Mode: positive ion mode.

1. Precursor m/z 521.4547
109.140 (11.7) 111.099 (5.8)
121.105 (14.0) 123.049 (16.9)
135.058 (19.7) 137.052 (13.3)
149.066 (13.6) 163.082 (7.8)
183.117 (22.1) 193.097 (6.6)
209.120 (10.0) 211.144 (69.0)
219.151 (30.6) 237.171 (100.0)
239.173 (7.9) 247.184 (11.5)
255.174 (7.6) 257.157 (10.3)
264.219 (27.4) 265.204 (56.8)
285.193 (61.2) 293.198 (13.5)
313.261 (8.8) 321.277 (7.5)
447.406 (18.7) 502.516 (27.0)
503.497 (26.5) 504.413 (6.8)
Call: Ion formula C33H61O4+; adduct and structure open. This scan alone may not settle the call. Much of the strong signal is not assigned to this ion. Observed at 66.2 min.

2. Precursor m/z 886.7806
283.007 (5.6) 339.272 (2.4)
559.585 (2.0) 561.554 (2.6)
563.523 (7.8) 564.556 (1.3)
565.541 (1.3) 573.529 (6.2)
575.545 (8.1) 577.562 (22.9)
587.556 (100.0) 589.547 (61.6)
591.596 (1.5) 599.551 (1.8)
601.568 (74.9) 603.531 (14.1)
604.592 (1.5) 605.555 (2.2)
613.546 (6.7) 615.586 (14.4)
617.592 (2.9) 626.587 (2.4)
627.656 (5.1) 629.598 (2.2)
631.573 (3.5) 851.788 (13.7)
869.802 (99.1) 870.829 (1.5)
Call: Best ion formula, uncertain: C56H104NO6+. Observed at 67.1 min.

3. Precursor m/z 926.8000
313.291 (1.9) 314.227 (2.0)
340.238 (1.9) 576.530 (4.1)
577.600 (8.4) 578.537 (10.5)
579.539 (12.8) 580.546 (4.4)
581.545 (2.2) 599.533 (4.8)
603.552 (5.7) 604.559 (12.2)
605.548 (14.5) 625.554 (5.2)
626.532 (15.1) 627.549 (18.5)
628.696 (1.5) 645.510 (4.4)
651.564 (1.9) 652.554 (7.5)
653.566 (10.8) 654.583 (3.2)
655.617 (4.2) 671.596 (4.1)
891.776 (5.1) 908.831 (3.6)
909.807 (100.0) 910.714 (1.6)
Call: Best ion formula, uncertain: C59H106NO6+. What was isolated is the M+2 isotope of that ion. Observed at 67.2 min.

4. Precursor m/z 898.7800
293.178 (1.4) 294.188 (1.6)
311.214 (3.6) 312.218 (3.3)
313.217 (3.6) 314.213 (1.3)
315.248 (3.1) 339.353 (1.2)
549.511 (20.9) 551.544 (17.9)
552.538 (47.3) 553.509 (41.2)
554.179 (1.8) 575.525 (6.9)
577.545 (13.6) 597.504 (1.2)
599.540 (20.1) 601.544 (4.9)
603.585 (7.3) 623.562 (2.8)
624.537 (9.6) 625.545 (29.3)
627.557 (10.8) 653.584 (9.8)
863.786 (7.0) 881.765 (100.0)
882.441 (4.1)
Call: Best ion formula, uncertain: C57H104NO6+. This scan alone may not settle the call. Observed at 67.0 min.

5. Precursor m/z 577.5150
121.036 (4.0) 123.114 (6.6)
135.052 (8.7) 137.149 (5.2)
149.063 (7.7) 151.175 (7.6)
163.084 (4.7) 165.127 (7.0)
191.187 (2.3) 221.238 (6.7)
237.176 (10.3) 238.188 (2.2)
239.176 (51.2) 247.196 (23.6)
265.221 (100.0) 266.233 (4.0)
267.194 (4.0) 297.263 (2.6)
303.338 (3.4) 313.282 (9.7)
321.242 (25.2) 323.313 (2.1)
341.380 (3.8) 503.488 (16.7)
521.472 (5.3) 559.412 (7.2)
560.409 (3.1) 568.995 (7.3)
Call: Best ion formula, uncertain: C37H69O4+. This scan alone may not settle the call. Observed at 66.6 min.

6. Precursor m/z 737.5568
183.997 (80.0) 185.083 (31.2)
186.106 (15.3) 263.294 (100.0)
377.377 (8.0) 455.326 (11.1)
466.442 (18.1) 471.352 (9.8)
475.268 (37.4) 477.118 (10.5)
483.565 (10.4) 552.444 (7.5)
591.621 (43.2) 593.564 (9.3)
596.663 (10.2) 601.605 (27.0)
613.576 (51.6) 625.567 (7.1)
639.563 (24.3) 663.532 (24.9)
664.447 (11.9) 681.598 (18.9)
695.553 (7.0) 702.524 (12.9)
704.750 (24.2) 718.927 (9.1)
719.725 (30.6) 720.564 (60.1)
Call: Best ion formula, uncertain: C42H78N2O6P+. This scan alone may not settle the call. Observed at 66.2 min.

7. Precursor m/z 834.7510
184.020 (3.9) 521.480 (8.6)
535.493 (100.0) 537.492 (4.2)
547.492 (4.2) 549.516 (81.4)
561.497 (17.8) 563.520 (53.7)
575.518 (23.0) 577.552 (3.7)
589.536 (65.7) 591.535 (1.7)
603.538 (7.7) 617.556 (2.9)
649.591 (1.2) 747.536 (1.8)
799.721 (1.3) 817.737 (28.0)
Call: Ion formula C52H100NO6+; adduct and structure open. This scan alone may not settle the call. Observed at 66.7 min.

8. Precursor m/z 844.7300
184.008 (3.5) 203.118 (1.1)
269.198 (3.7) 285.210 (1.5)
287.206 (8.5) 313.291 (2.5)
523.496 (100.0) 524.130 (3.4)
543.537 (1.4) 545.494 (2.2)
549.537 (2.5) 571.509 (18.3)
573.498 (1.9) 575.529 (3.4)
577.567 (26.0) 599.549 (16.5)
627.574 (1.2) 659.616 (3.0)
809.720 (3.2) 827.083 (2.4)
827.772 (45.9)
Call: Ion formula C53H98NO6+; adduct and structure open. Likely class: Glycerolipids. This scan alone may not settle the call. Estimated probability 0.97. Observed at 66.0 min.

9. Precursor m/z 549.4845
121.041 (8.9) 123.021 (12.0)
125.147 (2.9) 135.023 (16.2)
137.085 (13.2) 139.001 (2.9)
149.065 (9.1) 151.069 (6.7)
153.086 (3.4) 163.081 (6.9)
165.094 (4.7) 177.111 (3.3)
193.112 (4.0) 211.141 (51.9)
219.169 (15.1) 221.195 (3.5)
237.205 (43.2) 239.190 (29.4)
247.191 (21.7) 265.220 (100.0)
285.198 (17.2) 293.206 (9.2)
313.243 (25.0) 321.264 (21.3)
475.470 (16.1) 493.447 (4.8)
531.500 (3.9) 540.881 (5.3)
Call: Ion formula C35H65O4+; adduct and structure open. This scan alone may not settle the call. Observed at 66.1 min.

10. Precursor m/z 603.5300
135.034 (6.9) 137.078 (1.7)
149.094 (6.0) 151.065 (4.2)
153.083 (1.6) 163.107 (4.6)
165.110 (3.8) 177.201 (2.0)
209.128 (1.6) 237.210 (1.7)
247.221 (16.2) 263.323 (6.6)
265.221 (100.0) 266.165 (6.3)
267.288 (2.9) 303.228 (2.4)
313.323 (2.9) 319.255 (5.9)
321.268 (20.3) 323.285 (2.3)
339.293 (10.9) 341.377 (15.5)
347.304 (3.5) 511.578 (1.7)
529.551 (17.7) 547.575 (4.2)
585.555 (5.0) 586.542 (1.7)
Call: Best ion formula, uncertain: C39H71O4+. This scan alone may not settle the call. Much of the strong signal is not assigned to this ion. Observed at 67.0 min.

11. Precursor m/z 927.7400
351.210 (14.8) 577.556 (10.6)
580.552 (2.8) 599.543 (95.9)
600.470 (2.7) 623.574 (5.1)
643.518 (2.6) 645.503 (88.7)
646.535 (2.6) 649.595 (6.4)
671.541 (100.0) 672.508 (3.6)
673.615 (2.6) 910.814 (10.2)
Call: Best ion formula, uncertain: C61H99O6+. This scan alone may not settle the call. Observed at 66.9 min.

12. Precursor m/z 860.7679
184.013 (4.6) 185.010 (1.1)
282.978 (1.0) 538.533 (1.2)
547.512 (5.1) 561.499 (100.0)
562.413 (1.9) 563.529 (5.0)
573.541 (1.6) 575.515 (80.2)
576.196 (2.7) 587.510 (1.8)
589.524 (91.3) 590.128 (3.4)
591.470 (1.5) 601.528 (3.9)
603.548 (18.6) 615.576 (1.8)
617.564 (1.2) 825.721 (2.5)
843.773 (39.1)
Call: Ion formula C54H102NO6+; adduct and structure open. This scan alone may not settle the call. Observed at 66.8 min.

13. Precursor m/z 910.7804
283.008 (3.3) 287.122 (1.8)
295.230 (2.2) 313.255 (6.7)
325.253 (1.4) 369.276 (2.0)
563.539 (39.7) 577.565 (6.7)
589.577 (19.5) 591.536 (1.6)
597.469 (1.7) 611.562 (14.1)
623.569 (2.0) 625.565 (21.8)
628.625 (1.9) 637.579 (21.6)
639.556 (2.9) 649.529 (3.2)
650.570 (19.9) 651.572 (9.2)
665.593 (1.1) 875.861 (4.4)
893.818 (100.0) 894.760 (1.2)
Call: Best ion formula, uncertain: C58H104NO6+. This scan alone may not settle the call. Observed at 66.7 min.

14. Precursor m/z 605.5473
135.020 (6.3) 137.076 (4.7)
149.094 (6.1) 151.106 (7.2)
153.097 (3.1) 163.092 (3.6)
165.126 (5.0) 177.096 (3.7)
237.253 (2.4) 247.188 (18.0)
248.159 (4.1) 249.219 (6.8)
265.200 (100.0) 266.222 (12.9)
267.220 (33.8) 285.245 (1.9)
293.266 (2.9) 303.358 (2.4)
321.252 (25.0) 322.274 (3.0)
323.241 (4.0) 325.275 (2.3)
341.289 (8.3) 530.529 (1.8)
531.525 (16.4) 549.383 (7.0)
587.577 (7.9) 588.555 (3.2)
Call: Ion formula C39H73O4+; adduct and structure open. This scan alone may not settle the call. Observed at 66.8 min.

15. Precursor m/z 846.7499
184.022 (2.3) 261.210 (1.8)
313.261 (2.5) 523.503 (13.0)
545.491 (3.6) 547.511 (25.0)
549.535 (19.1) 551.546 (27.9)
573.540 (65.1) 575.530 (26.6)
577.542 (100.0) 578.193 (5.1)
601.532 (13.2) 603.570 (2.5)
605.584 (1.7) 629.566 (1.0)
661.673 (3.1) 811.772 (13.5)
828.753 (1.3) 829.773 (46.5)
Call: Ion formula C53H100NO6+; adduct and structure open. This scan alone may not settle the call. Observed at 67.1 min.

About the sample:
Species: Homo sapiens
Acquired on: LTQ Orbitrap Velos
Preparation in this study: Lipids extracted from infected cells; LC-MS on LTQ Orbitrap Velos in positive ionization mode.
Run details: method: lipidomics, positive ionization, LTQ Orbitrap Velos; treatment: icSARS-CoV infection; strain: 2B4; dose: MOI 5; time: 48 h post-infection; material: cells
Project: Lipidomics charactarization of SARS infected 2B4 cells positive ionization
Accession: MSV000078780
